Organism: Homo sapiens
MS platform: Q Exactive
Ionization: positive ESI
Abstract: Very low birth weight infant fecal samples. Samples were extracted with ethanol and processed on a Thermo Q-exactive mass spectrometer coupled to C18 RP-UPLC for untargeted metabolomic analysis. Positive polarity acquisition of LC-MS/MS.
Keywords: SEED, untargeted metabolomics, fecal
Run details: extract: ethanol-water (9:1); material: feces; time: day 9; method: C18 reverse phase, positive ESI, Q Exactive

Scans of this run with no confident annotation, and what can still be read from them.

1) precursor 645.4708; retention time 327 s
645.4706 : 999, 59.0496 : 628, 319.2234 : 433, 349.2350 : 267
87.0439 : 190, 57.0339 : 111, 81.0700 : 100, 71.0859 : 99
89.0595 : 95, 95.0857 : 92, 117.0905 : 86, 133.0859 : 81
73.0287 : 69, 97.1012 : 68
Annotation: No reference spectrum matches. Formula: undetermined. Fragments with one fitting formula: 97.1012 C7H13+, 95.0857 C7H11+, 89.0595 C4H9O2+, 87.0439 C4H7O2+, 81.0700 C6H9+, 73.0287 C3H5O2+, 71.0859 C5H11+, 59.0496 C3H7O+, 57.0339 C3H5O+. Possible markers: 89.0595 (polyethylene glycol unit).

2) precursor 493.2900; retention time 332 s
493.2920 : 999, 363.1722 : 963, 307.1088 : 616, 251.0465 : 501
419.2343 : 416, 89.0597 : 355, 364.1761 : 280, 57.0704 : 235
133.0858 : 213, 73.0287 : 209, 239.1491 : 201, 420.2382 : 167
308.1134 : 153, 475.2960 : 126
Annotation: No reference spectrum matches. Formula: undetermined. Fragments with one fitting formula: 89.0597 C4H9O2+, 73.0287 C3H5O2+, 57.0704 C4H9+. Possible markers: 89.0597 (polyethylene glycol unit).

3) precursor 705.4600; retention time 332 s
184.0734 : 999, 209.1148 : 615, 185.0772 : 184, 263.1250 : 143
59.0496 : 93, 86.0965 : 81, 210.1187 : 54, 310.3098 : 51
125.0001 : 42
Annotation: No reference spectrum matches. Formula: undetermined. Fragments with one fitting formula: 86.0965 C5H12N+, 59.0496 C3H7O+.

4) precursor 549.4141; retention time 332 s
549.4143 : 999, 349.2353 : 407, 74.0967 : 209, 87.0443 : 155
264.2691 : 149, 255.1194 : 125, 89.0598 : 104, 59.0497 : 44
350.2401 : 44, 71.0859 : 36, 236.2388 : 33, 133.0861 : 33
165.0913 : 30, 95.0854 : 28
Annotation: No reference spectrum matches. Formula: undetermined. Fragments with one fitting formula: 95.0854 C7H11+, 89.0598 C4H9O2+, 87.0443 C4H7O2+, 74.0967 C4H12N+, 71.0859 C5H11+, 59.0497 C3H7O+. Possible markers: 89.0598 (polyethylene glycol unit).

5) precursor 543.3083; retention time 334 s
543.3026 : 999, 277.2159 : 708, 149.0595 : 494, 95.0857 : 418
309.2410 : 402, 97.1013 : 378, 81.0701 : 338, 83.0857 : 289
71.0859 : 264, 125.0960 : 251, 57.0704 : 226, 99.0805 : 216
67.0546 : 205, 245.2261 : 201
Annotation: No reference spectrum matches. Candidate ion formulas, none certain: C28H48O8P+ (100% of fragment height); C27H47N2O7S+ (100% of fragment height). Fragments with one fitting formula: 97.1013 C7H13+, 95.0857 C7H11+, 83.0857 C6H11+, 81.0701 C6H9+, 71.0859 C5H11+, 67.0546 C5H7+, 57.0704 C4H9+.

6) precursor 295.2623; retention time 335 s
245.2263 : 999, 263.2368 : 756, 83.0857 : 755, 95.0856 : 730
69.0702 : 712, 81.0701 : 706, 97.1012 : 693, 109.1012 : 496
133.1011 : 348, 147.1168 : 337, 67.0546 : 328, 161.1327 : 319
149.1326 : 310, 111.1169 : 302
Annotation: Ion C19H35O2+, likely [M+H]+ of C19H34O2; structure open. Likely class: Fatty Acyls. (p = 0.82).
Assigned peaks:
m/z 263.2368 C18H31O+ (CH4O lost)
m/z 245.2263 C18H29+ (CH6O2 lost)
m/z 161.1327 C12H17+
m/z 149.1326 C11H17+
m/z 147.1168 C11H15+
m/z 133.1011 C10H13+
m/z 111.1169 C8H15+
m/z 109.1012 C8H13+
m/z 97.1012 C7H13+
m/z 95.0856 C7H11+
m/z 83.0857 C6H11+
m/z 81.0701 C6H9+
m/z 69.0702 C5H9+
m/z 67.0546 C5H7+

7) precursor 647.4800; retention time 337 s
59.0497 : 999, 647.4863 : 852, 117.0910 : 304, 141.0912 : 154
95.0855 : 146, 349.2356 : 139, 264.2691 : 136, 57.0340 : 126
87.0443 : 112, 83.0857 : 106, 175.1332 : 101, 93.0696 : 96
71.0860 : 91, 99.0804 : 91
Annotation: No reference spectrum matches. Formula: undetermined. Fragments with one fitting formula: 95.0855 C7H11+, 93.0696 C7H9+, 87.0443 C4H7O2+, 83.0857 C6H11+, 71.0860 C5H11+, 59.0497 C3H7O+, 57.0340 C3H5O+.

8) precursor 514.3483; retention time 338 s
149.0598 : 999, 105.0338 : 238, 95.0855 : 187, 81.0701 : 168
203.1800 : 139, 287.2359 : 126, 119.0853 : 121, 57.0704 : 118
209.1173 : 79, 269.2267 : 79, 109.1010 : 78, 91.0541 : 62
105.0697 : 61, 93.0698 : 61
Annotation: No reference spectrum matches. Candidate ion formulas, none certain: C26H48N3O7+ (100% of fragment height). Fragments with one fitting formula: 119.0853 C9H11+, 109.1010 C8H13+, 105.0697 C8H9+, 95.0855 C7H11+, 93.0698 C7H9+, 91.0541 C7H7+, 81.0701 C6H9+, 57.0704 C4H9+.

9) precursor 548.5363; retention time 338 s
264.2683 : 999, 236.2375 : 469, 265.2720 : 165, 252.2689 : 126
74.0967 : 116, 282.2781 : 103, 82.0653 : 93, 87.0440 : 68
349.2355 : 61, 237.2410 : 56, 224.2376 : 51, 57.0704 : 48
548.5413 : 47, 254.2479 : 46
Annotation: A weak lead: Cer 36:1;O2, C36H71NO3, [M+H-H2O]+. (p = 0.67).
Assigned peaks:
m/z 548.5413 C36H70NO2+ (precursor)
m/z 282.2781 C18H36NO+
m/z 264.2683 C18H34N+
m/z 254.2479 C16H32NO+
m/z 252.2689 C17H34N+
m/z 236.2375 C16H30N+
m/z 224.2376 C15H30N+
m/z 87.0440 C4H7O2+
m/z 82.0653 C5H8N+
m/z 74.0967 C4H12N+
m/z 57.0704 C4H9+

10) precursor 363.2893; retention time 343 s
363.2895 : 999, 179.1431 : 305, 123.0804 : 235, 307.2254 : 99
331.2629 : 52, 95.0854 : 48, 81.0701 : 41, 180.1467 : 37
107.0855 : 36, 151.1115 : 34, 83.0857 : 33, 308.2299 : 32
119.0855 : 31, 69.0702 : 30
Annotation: Tentatively methyl 11-(3,4-dimethyl-5-pentylfuran-2-yl)undec-10-enoate, CCCCCc1oc(C=CCCCCCCCCC(=O)OC)c(C)c1C or a related isomer (C23H38O3, [M+H]+). Likely class: Fatty Acyls. (p = 0.55).
Ranked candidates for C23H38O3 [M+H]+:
0.55 methyl 11-(3,4-dimethyl-5-pentylfuran-2-yl)undec-10-enoate, CCCCCc1oc(C=CCCCCCCCCC(=O)OC)c(C)c1C
0.45 other
Assigned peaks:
m/z 363.2895 C23H39O3+ (precursor)
m/z 331.2629 C22H35O2+ (CH4O lost)
m/z 307.2254 C19H31O3+ (C4H8 lost)
m/z 179.1431 C12H19O+
m/z 151.1115 C10H15O+
m/z 123.0804 C8H11O+
m/z 119.0855 C9H11+
m/z 107.0855 C8H11+
m/z 95.0854 C7H11+
m/z 83.0857 C6H11+
m/z 81.0701 C6H9+
m/z 69.0702 C5H9+

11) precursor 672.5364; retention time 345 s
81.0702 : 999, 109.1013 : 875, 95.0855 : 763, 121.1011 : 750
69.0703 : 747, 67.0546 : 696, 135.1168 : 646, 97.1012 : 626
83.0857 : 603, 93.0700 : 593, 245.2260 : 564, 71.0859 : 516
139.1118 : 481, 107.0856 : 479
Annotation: Tentative composition C38H74NO8+. A better scan would help confirm this. (p = 0.63).
Assigned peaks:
m/z 245.2260 C18H29+
m/z 139.1118 C9H15O+
m/z 135.1168 C10H15+
m/z 121.1011 C9H13+
m/z 109.1013 C8H13+
m/z 107.0856 C8H11+
m/z 97.1012 C7H13+
m/z 95.0855 C7H11+
m/z 93.0700 C7H9+
m/z 83.0857 C6H11+
m/z 81.0702 C6H9+
m/z 71.0859 C5H11+
m/z 69.0703 C5H9+
m/z 67.0546 C5H7+

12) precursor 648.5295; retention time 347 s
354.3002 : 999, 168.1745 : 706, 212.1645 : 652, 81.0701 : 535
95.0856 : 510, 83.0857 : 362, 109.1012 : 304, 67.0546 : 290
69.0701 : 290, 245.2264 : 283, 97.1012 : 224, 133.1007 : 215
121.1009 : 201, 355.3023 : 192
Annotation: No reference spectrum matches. Formula: undetermined. Fragments with one fitting formula: 168.1745 C11H22N+, 133.1007 C10H13+, 121.1009 C9H13+, 109.1012 C8H13+, 97.1012 C7H13+, 95.0856 C7H11+, 83.0857 C6H11+, 81.0701 C6H9+, 69.0701 C5H9+, 67.0546 C5H7+.

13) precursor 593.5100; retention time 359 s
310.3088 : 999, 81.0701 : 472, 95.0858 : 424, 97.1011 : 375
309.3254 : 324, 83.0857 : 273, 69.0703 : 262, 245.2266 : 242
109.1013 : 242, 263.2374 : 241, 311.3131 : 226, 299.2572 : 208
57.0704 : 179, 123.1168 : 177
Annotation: Tentative composition C37H69O5+. (p = 0.52).
Assigned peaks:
m/z 299.2572 C18H35O3+
m/z 263.2374 C18H31O+
m/z 245.2266 C18H29+
m/z 123.1168 C9H15+
m/z 109.1013 C8H13+
m/z 97.1011 C7H13+
m/z 95.0858 C7H11+
m/z 83.0857 C6H11+
m/z 81.0701 C6H9+
m/z 69.0703 C5H9+
m/z 57.0704 C4H9+

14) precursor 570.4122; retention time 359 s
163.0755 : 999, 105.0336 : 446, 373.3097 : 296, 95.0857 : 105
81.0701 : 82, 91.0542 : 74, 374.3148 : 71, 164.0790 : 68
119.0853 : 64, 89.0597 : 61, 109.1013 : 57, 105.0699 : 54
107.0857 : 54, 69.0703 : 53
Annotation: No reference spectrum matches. Formula: undetermined. Fragments with one fitting formula: 119.0853 C9H11+, 109.1013 C8H13+, 107.0857 C8H11+, 105.0699 C8H9+, 95.0857 C7H11+, 91.0542 C7H7+, 89.0597 C4H9O2+, 81.0701 C6H9+, 69.0703 C5H9+.

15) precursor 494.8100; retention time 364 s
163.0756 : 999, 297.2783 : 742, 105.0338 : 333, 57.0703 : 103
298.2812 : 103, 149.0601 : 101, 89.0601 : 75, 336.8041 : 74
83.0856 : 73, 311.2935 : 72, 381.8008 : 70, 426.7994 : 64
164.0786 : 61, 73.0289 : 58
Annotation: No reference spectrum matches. Formula: undetermined. Fragments with one fitting formula: 89.0601 C4H9O2+, 83.0856 C6H11+, 73.0289 C3H5O2+, 57.0703 C4H9+.

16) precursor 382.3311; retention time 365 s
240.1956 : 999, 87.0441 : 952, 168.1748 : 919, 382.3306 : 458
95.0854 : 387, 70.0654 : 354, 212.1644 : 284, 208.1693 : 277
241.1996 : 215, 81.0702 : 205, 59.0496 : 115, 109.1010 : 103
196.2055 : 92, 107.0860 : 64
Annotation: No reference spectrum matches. Candidate ion formulas, none certain: C23H44NO3+ (89% of fragment height). Top candidate: [M+H]+ of C23H43NO3. Assuming C23H44NO3+: peaks explained: 240.1956 C14H26NO2+, 212.1644 C12H22NO2+, 208.1693 C13H22NO+, 196.2055 C13H26N+, 168.1748 C11H22N+, 109.1010 C8H13+, 107.0860 C8H11+, 95.0854 C7H11+, 87.0441 C4H7O2+, 81.0702 C6H9+, 70.0654 C4H8N+, 59.0496 C3H7O+.

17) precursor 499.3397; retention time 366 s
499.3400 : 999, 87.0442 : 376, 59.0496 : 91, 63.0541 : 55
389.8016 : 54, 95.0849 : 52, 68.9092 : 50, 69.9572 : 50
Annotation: Tentative composition C29H48NaO5+. This ion alone may not settle the call. (p = 0.57).
Assigned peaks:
m/z 499.3400 C29H48NaO5+ (precursor)
m/z 95.0849 C7H11+
m/z 87.0442 C4H7O2+
m/z 59.0496 C3H7O+

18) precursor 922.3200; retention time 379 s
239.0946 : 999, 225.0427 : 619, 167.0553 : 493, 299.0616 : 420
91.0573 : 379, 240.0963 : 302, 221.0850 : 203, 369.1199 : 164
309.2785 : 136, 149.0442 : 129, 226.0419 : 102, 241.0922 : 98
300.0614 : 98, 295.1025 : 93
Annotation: Likely siloxane background ion. (p = 0.95)

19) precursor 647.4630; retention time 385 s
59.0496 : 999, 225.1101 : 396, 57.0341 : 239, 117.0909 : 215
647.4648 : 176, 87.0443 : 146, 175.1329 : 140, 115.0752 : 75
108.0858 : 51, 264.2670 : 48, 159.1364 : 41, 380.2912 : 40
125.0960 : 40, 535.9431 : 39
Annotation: Tentative composition C37H68KO6+.
Assigned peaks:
m/z 647.4648 C37H68KO6+ (precursor)
m/z 175.1329 C9H19O3+
m/z 117.0909 C6H13O2+
m/z 115.0752 C6H11O2+
m/z 87.0443 C4H7O2+
m/z 59.0496 C3H7O+
m/z 57.0341 C3H5O+

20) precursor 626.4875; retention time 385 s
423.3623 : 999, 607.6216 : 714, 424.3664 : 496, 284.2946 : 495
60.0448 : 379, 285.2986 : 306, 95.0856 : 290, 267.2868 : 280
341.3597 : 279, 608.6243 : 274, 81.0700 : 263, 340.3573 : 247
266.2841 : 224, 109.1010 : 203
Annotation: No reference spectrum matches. Formula: undetermined. Fragments with one fitting formula: 109.1010 C8H13+, 95.0856 C7H11+, 81.0700 C6H9+, 60.0448 C2H6NO+.

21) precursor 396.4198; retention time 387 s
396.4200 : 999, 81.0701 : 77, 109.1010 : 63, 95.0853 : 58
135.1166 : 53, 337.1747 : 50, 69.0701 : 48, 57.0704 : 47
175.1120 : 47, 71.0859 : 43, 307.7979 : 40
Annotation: Tentative composition C26H54NO+. (p = 0.51).
Assigned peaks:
m/z 396.4200 C26H54NO+ (precursor)
m/z 135.1166 C10H15+
m/z 109.1010 C8H13+
m/z 95.0853 C7H11+
m/z 81.0701 C6H9+
m/z 71.0859 C5H11+
m/z 69.0701 C5H9+
m/z 57.0704 C4H9+

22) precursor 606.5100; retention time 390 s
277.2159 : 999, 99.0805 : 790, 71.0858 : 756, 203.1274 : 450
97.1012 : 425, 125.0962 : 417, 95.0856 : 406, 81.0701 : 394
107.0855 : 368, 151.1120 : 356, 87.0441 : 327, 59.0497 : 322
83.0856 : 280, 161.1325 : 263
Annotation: Ion C37H68NO5+, likely [M+NH4]+ of C37H64O5; structure open. (p = 0.76).
Assigned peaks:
m/z 277.2159 C18H29O2+
m/z 203.1274 C10H19O4+
m/z 161.1325 C12H17+
m/z 151.1120 C10H15O+
m/z 125.0962 C8H13O+
m/z 107.0855 C8H11+
m/z 99.0805 C6H11O+
m/z 97.1012 C7H13+
m/z 95.0856 C7H11+
m/z 87.0441 C4H7O2+
m/z 83.0856 C6H11+
m/z 81.0701 C6H9+
m/z 71.0858 C5H11+
m/z 59.0497 C3H7O+

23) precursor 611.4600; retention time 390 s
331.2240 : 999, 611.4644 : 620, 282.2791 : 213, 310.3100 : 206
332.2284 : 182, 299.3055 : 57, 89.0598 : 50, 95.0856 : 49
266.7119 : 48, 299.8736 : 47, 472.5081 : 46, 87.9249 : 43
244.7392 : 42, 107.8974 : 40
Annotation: Tentative composition C37H64NaO5+. This ion alone may not settle the call. (p = 0.66).
Assigned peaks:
m/z 611.4644 C37H64NaO5+ (precursor)
m/z 331.2240 C19H32NaO3+
m/z 95.0856 C7H11+

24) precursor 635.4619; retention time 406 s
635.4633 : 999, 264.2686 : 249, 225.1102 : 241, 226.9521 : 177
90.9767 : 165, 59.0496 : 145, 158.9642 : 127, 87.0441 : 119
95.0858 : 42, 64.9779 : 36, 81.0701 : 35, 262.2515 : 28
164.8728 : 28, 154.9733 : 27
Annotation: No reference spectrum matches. Formula: undetermined. Fragments with one fitting formula: 95.0858 C7H11+, 87.0441 C4H7O2+, 81.0701 C6H9+, 59.0496 C3H7O+.

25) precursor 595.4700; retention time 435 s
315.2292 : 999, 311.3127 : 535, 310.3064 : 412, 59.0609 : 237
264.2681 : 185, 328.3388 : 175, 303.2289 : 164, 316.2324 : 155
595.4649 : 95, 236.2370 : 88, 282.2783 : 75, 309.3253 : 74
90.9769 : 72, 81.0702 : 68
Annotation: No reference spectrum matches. Formula: undetermined. Fragments with one fitting formula: 81.0702 C6H9+, 59.0609 C2H7N2+.

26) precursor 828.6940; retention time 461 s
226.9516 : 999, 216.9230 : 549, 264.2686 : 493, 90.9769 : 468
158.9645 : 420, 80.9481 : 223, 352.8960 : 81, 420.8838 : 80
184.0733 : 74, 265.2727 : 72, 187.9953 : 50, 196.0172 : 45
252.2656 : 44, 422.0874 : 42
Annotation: Tentative composition C48H94NO9+. Some main peaks are unassigned, so the spectrum may be mixed.
